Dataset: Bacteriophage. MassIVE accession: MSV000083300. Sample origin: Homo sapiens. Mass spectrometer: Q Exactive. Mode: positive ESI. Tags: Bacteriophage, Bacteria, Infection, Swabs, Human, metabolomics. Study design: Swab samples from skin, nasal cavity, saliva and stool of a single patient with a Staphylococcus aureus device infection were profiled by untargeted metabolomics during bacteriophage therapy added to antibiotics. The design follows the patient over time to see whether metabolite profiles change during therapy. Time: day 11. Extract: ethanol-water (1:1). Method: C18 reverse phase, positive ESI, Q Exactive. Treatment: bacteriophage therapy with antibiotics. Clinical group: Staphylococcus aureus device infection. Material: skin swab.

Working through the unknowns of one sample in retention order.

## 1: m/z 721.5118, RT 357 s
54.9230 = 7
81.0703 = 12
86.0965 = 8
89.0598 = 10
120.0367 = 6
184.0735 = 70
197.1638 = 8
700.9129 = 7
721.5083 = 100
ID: Small ions: 89.0598 C4H9O2+, 86.0965 C5H12N+, 81.0703 C6H9+.

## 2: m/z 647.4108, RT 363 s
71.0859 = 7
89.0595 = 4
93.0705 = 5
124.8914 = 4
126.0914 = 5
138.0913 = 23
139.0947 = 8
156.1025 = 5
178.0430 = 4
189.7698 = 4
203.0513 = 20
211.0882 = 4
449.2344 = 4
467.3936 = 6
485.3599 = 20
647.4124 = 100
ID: Mass differences fit C6H10O5 to 485.3599. Small ions: 156.1025 C8H14NO2+, 138.0913 C8H12NO+, 126.0914 C7H12NO+, 89.0595 C4H9O2+, 71.0859 C5H11+. Possible markers: 89.0595 (polyethylene glycol unit).

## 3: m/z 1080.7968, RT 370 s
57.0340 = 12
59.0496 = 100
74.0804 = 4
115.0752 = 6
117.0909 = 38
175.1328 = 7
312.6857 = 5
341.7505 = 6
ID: [M+NH4]+ of C54H110O19; best candidate, uncertain: CC(O)COC(C)COC(C)COC(C)COC(C)COC(C)COC(C)COC(C)COC(C)COC(C)COC(C)COC(C)COC(C)COC(C)COC(C)COC(C)COC(C)COC(C)CO.
Fragment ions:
  57.0340 C3H5O+
  59.0496 C3H7O+
  115.0752 C6H11O2+
  117.0909 C6H13O2+
  175.1328 C9H19O3+
Candidates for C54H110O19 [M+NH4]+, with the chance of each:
  CC(O)COC(C)COC(C)COC(C)COC(C)COC(C)COC(C)COC(C)COC(C)COC(C)COC(C)COC(C)COC(C)COC(C)COC(C)COC(C)COC(C)COC(C)CO: 0.56
  something else: 0.44

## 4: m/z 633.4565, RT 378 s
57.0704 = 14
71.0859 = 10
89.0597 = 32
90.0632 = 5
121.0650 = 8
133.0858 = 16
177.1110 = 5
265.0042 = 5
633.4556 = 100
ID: Likely formula C32H66O10 ([M+Na]+, ion C32H66NaO10+). This ion alone may not settle the call.
Fragment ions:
  57.0704 C4H9+
  71.0859 C5H11+
  89.0597 C4H9O2+
  121.0650 C8H9O+
  133.0858 C6H13O3+
  633.4556 C32H66NaO10+ (precursor)

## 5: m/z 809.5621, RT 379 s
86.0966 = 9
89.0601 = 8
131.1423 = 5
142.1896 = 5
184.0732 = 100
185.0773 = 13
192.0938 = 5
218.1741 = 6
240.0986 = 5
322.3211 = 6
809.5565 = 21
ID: Small ions: 89.0601 C4H9O2+, 86.0966 C5H12N+.

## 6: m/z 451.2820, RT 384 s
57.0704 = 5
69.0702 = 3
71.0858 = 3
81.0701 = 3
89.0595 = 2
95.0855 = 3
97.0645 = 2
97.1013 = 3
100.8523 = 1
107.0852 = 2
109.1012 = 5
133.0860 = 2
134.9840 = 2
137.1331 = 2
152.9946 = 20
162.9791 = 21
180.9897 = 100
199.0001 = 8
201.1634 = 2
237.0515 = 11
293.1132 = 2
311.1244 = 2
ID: Tentative composition C22H44O7P+.
Fragment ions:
  57.0704 C4H9+
  109.1012 C8H13+
  152.9946 C3H6O5P+
  162.9791 C4H4O5P+
  180.9897 C4H6O6P+
  199.0001 C4H8O7P+
  237.0515 C8H14O6P+

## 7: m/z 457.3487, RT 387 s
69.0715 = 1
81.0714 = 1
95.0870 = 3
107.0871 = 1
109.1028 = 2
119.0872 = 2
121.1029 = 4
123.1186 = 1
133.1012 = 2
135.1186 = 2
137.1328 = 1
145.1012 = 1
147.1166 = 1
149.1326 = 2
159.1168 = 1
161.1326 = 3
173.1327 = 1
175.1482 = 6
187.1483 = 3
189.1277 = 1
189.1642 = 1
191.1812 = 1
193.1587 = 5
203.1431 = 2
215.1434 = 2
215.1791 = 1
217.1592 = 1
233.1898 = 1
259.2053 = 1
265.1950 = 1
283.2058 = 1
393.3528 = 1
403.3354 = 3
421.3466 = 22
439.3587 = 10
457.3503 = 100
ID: Small ions: 161.1326 C12H17+, 149.1326 C11H17+, 133.1012 C10H13+.

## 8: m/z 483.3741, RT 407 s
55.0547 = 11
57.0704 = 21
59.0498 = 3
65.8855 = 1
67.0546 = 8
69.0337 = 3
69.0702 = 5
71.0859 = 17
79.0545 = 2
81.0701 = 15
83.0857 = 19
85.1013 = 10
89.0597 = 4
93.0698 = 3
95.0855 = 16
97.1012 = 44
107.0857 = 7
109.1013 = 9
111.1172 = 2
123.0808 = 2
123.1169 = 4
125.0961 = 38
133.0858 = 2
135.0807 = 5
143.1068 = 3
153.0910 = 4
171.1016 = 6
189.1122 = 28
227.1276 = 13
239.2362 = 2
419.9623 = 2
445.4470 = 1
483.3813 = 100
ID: Small ions: 171.1016 C9H15O3+, 143.1068 C8H15O2+, 135.0807 C9H11O+, 125.0961 C8H13O+, 123.1169 C9H15+, 109.1013 C8H13+, 107.0857 C8H11+, 97.1012 C7H13+, 95.0855 C7H11+, 93.0698 C7H9+, 89.0597 C4H9O2+, 85.1013 C6H13+, 83.0857 C6H11+, 81.0701 C6H9+, 71.0859 C5H11+, 69.0702 C5H9+, 69.0337 C4H5O+, 67.0546 C5H7+, 57.0704 C4H9+, 55.0547 C4H7+.

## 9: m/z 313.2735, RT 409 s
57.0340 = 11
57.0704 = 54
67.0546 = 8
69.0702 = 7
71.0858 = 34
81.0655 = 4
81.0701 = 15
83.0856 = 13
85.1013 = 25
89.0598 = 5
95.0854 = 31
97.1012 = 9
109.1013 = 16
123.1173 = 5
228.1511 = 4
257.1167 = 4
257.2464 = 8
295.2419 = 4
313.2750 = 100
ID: A weak lead: MG 16:0, C19H38O4, [M+H-H2O]+.
Fragment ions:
  57.0340 C3H5O+
  57.0704 C4H9+
  67.0546 C5H7+
  69.0702 C5H9+
  71.0858 C5H11+
  81.0701 C6H9+
  83.0856 C6H11+
  85.1013 C6H13+
  95.0854 C7H11+
  97.1012 C7H13+
  109.1013 C8H13+
  123.1173 C9H15+
  313.2750 C19H37O3+ (precursor)

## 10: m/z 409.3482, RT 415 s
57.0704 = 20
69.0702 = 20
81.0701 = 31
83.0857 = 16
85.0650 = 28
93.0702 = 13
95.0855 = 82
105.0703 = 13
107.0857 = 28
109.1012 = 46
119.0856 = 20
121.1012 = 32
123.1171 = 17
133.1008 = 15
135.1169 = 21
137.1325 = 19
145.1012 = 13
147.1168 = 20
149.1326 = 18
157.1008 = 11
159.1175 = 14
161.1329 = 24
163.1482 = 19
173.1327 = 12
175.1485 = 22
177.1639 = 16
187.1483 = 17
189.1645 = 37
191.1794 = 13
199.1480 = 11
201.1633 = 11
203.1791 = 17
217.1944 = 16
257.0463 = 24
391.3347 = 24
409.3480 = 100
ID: Small ions: 173.1327 C13H17+, 163.1482 C12H19+, 161.1329 C12H17+, 157.1008 C12H13+, 149.1326 C11H17+, 147.1168 C11H15+, 145.1012 C11H13+, 137.1325 C10H17+, 135.1169 C10H15+, 133.1008 C10H13+, 123.1171 C9H15+, 121.1012 C9H13+, 119.0856 C9H11+, 109.1012 C8H13+, 107.0857 C8H11+, 105.0703 C8H9+, 95.0855 C7H11+, 93.0702 C7H9+, 85.0650 C5H9O+, 83.0857 C6H11+, 81.0701 C6H9+, 69.0702 C5H9+, 57.0704 C4H9+.

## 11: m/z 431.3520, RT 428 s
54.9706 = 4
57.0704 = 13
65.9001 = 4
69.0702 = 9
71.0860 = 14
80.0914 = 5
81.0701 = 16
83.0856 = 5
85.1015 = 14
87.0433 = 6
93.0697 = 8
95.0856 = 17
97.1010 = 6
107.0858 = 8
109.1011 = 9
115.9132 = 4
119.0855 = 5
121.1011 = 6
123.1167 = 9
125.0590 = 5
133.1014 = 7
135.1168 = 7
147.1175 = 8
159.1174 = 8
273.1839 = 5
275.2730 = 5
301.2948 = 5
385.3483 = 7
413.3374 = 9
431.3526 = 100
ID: The ion is C28H47O3+. This scan alone may not settle the call.
Fragment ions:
  57.0704 C4H9+
  69.0702 C5H9+
  71.0860 C5H11+
  81.0701 C6H9+
  83.0856 C6H11+
  85.1015 C6H13+
  87.0433 C4H7O2+
  93.0697 C7H9+
  95.0856 C7H11+
  97.1010 C7H13+
  107.0858 C8H11+
  109.1011 C8H13+
  119.0855 C9H11+
  121.1011 C9H13+
  123.1167 C9H15+
  125.0590 C7H9O2+
  133.1014 C10H13+
  135.1168 C10H15+
  147.1175 C11H15+
  159.1174 C12H15+
  275.2730 C20H35+
  431.3526 C28H47O3+ (precursor)

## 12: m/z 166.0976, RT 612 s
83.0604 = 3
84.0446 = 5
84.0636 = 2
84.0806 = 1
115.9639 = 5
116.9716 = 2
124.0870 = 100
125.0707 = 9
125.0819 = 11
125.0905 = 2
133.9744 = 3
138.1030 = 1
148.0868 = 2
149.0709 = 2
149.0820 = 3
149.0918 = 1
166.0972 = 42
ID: Likely formula C8H11N3O ([M+H]+, ion C8H12N3O+).
Fragment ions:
  84.0446 C4H6NO+
  124.0870 C6H10N3+
  125.0707 C6H9N2O+
  166.0972 C8H12N3O+ (precursor)
Candidates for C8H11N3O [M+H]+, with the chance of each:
  N-(2,5-dimethylpyrimidin-4-yl)acetamide, CC(=O)Nc1nc(C)ncc1C (in silico): 0.09
  CC(=O)Nc1cnc(C)nc1C (in silico): 0.04
  CC(=O)Nc1nc(C)cnc1C (in silico): 0.04
  something else: 0.83

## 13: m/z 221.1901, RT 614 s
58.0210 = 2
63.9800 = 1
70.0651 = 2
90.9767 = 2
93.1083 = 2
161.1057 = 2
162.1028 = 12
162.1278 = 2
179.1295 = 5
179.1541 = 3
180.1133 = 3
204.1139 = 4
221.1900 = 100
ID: Small ions: 162.1278 C11H16N+.
